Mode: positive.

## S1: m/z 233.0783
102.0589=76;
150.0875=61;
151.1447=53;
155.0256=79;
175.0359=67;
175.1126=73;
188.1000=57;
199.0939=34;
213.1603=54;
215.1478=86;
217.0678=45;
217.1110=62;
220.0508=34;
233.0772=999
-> Ion formula probably C11H14NaO4+. This scan alone may not settle the call. Eluted at 6.0 min.

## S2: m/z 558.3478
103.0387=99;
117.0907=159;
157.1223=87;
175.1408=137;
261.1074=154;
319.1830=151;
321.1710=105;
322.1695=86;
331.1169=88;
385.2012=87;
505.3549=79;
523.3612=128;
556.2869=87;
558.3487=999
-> Ion formula probably C25H52NO12+. This scan alone may not settle the call. Eluted at 4.2 min.

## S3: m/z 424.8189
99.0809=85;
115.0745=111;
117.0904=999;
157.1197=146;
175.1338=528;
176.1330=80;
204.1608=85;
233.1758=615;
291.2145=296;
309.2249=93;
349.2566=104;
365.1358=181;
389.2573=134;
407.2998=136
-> Low-mass fragments fit 99.0809 C6H11O+. Eluted at 6.4 min.

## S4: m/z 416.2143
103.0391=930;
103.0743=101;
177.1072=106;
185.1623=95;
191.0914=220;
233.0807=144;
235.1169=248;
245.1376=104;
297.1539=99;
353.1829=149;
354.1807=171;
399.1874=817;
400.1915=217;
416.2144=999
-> Mass differences fit NH3 to 399.1874. Low-mass fragments fit 103.0391 C4H7O3+. Eluted at 2.5 min.

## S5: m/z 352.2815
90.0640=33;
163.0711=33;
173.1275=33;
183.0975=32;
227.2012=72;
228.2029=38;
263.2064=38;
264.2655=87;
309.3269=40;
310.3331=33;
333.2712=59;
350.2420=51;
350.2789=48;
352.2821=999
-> Composition C19H39NNaO3+; not identified further. Another ion of the same compound would help confirm this. Eluted at 6.6 min.

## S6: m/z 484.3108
103.0381=112 C4H7O3+;
115.0773=87;
117.0553=572 C5H9O3+;
125.0953=91 C8H13O+;
157.1224=456 C9H17O2+;
158.1228=82;
175.0953=192 C8H15O4+;
215.1645=118 C12H23O3+;
235.1172=142 C10H19O6+;
293.1558=165;
311.1678=162 C13H27O8+;
451.2685=91;
467.2884=134;
484.3113=999 precursor
-> Ion formula probably C22H46NO10+. (p = 0.60). Eluted at 4.3 min.

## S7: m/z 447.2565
101.0597=13 C5H9O2+;
163.0389=15 C9H7O3+;
165.0922=12;
245.1390=24 C12H21O5+;
249.1489=15;
275.1515=13;
331.1757=12;
389.2518=122;
390.2566=34;
411.2368=16;
411.2712=24;
429.2161=11;
445.2412=29;
447.2570=999 precursor
-> Ion C20H40NaO9+, likely [M+Na]+ of C20H40O9; structure open. Another ion of the same compound would help confirm this. (p = 0.88). Eluted at 4.0 min.

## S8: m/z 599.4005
103.0384=131 C4H7O3+;
117.0533=999 C5H9O3+;
117.0891=247;
157.1210=579 C9H17O2+;
175.0964=470 C8H15O4+;
175.1319=453 C9H19O3+;
215.1655=131 C12H23O3+;
233.1400=216;
233.1743=222 C12H25O4+;
235.1172=155 C10H19O6+;
291.2184=165 C15H31O5+;
596.3498=111;
597.3140=249;
599.3993=175 precursor
-> Ion formula probably C29H59O12+. (p = 0.58). Eluted at 5.0 min.

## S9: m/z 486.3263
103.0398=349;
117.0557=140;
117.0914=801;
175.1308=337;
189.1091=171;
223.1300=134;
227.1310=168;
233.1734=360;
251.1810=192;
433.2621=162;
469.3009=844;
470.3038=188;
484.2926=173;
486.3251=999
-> Mass differences fit NH3 to 469.3009. Eluted at 4.1 min.

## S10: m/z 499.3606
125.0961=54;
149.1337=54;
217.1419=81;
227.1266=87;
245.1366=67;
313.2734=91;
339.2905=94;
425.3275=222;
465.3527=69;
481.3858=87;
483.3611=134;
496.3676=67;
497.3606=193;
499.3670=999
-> Unassigned. Eluted at 8.2 min.

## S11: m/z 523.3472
99.0429=132 C5H7O2+;
99.0804=533 C6H11O+;
115.0737=147;
117.0535=177 C5H9O3+;
133.0891=129;
143.1055=134 C8H15O2+;
157.1227=999 C9H17O2+;
175.1352=191;
189.1101=135;
337.1059=356;
338.1048=150;
489.3107=143;
521.3080=442;
521.3557=287
-> Ion formula probably C26H51O10+. (p = 0.63). Eluted at 5.7 min.
Chance of each structure for C26H50O10 [M+H]+: CCCCCCC(=O)OCCOCCOCCOCCOCCOCCOCCC(=O)OC(C)(C)C: 0.10 | bis[2-[2-(2-butoxyethoxy)ethoxy]ethyl] hexanedioate, CCCCOCCOCCOCCOC(=O)CCCCC(=O)OCCOCCOCCOCCCC: 0.06 | CCCCCC(=O)OCCOCCOCCOCCOCCOCCOCCOC(=O)CCCCC: 0.04 | C=CCOCCOCCOCCOCCOCCOCCOCCOCCOC(=O)CCCCCC: 0.03 | not listed: 0.77

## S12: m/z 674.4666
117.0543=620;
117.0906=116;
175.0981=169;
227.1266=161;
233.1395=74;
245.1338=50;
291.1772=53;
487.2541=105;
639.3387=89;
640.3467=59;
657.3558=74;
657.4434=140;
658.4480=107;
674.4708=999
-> Mass differences fit NH3 to 657.4434. Low-mass fragments fit 117.0543 C5H9O3+. Eluted at 5.3 min.

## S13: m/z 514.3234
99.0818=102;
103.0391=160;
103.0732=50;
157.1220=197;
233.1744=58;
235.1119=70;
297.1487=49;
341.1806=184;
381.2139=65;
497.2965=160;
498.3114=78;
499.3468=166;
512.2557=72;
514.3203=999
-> Ion formula probably C23H48NO11+. This scan alone may not settle the call. Eluted at 4.1 min.

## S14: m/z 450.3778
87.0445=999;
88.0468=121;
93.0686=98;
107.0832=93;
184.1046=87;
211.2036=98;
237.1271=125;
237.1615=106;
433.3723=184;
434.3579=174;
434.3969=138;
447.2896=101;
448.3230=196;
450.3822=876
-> Tentative formulas, best first: C24H52NO6+, score 0.14. Low-mass fragments fit 87.0445 C4H7O2+. Eluted at 8.2 min.

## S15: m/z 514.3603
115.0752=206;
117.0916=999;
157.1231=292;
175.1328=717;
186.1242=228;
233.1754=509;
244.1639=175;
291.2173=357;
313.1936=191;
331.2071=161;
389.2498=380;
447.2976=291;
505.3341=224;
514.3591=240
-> Low-mass fragments fit 157.1231 C9H17O2+, 117.0916 C6H13O2+. Eluted at 7.2 min.

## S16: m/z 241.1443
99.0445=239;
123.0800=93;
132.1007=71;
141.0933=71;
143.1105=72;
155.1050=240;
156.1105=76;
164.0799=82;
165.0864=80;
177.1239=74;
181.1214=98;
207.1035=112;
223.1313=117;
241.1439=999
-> Ion formula probably C13H21O4+. Eluted at 2.5 min.

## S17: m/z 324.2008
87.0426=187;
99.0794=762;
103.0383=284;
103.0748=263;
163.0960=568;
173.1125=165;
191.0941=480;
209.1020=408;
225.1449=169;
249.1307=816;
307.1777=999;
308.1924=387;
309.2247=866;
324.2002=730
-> Composition C14H30NO7+; not identified further. This scan alone may not settle the call. Eluted at 3.3 min.

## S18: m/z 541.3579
103.0374=160;
117.0550=998 C5H9O3+;
117.0905=999 C6H13O2+;
133.0986=204;
143.1054=159 C8H15O2+;
157.1234=274 C9H17O2+;
175.1007=354;
175.1317=686 C9H19O3+;
177.0519=157;
233.1380=240 C11H21O5+;
233.1716=424;
507.3727=167;
539.2817=398;
541.3521=163 precursor
-> Ion formula probably C26H53O11+. (p = 0.62). Eluted at 4.7 min.

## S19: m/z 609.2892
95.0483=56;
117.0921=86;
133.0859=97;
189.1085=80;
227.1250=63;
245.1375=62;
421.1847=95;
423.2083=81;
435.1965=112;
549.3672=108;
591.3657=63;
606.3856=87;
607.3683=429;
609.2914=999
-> Low-mass fragments fit 117.0921 C6H13O2+. Eluted at 5.2 min.

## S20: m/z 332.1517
95.0847=34;
105.0322=66 C7H5O+ benzoyl;
107.0861=43 C8H11+;
121.0966=30;
124.0368=33;
133.0990=31;
149.0591=999 C9H9O2+ (*CCOC(=O)c1ccccc1);
150.0628=126;
153.1063=29;
203.1313=33;
209.1375=28;
271.2048=30;
315.1191=36;
330.2651=36
-> Likely Diethylene glycol dibenzoate, O=C(OCCOCCOC(=O)c1ccccc1)c1ccccc1 (C18H18O5, [M+NH4]+). This scan alone may not settle the call. (p = 0.71). Eluted at 6.0 min.
Chance of each structure for C18H18O5 [M+NH4]+: Diethylene glycol dibenzoate, O=C(OCCOCCOC(=O)c1ccccc1)c1ccccc1: 0.71 | not listed: 0.29

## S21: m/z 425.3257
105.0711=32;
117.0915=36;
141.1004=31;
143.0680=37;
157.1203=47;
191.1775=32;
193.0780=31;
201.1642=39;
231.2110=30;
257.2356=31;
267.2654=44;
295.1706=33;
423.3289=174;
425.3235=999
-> Low-mass fragments fit 117.0915 C6H13O2+. Eluted at 8.6 min.

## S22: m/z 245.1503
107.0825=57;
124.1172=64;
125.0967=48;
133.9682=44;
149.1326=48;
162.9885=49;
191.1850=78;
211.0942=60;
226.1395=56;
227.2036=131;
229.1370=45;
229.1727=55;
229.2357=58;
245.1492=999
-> Low-mass fragments fit 149.1326 C11H17+, 125.0967 C8H13O+. Eluted at 5.4 min.

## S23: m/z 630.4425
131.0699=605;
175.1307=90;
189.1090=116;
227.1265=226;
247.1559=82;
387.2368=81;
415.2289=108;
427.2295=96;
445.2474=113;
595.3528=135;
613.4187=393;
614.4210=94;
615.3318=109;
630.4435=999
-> Mass differences fit NH3 to 613.4187. Eluted at 5.3 min.

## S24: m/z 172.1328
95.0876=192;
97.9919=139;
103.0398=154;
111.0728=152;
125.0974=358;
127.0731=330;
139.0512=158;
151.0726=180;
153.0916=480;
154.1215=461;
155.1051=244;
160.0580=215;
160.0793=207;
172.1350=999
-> Mass differences fit NH3 to 155.1051, H2O to 154.1215. Eluted at 2.7 min.

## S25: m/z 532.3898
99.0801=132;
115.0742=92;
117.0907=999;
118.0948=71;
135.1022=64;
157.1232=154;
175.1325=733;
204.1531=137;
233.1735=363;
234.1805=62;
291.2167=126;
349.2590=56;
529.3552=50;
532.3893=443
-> Low-mass fragments fit 157.1232 C9H17O2+, 135.1022 C6H15O3+. Eluted at 7.3 min.

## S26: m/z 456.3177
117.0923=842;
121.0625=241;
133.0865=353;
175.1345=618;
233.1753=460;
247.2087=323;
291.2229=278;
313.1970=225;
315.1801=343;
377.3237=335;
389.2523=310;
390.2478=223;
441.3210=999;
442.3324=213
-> Low-mass fragments fit 133.0865 C6H13O3+. Eluted at 6.7 min.

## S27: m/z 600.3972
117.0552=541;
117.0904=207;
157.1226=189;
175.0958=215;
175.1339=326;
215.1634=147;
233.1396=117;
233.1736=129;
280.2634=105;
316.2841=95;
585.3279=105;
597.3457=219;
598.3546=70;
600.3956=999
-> Low-mass fragments fit 117.0552 C5H9O3+. Eluted at 5.0 min.

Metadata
Study organism: Homo sapiens
Acquired on: maXis
Preparation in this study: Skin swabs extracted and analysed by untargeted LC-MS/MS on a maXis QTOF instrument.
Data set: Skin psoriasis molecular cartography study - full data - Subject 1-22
Keywords: Skin, Psoriasis
MassIVE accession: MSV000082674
